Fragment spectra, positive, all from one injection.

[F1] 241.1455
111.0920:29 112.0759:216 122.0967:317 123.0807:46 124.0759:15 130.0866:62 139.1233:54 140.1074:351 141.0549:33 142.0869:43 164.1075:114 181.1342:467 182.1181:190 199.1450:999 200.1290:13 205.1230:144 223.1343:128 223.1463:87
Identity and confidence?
Best ion formula, uncertain: C13H21O4+. This spectrum alone may not be enough to confirm it. Some main peaks are unassigned, so the spectrum may be mixed. tR 736 s.

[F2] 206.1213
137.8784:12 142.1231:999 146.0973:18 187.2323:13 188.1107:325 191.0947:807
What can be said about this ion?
C9H20NO2S+; most likely C9H19NO2S as [M+H]+. No structure assigned. Confidence 0.71. tR 741 s.
Peaks: m/z 142.1231 C8H16NO+; m/z 188.1107 C9H18NOS+

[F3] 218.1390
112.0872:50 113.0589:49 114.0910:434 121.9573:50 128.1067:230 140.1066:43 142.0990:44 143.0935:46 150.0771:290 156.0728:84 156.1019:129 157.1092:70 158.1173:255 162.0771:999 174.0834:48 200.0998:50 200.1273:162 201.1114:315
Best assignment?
Composition C10H20NO4+; not identified further. This scan alone may not settle the call. Confidence 0.96. tR 747 s.
Peaks: m/z 113.0589 C6H9O2+; m/z 114.0910 C6H12NO+; m/z 128.1067 C7H14NO+; m/z 150.0771 C5H12NO4+; m/z 156.1019 C8H14NO2+; m/z 158.1173 C8H16NO2+; m/z 200.1273 C10H18NO3+; m/z 201.1114 C10H17O4+

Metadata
Sample origin: Actinomycetes
Preparation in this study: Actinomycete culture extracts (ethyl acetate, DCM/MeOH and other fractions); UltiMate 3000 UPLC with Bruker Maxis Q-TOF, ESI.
Extract: dichloromethane/methanol
Project: T ISH SEVEN STRAIN MODELLING
